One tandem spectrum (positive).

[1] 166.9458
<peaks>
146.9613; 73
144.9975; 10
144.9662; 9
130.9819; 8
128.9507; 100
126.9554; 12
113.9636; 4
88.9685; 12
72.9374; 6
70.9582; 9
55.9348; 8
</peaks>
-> Reads as inorganic or metal-containing ion. (p = 0.65). It comes off at 0.4 min.

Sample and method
Instrument: Q Exactive
Study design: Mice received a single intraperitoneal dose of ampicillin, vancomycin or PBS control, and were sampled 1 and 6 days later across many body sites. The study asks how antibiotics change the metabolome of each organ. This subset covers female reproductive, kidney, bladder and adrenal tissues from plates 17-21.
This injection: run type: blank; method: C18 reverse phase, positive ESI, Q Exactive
Dataset: ABX 3D Mouse Plates 17-21
MassIVE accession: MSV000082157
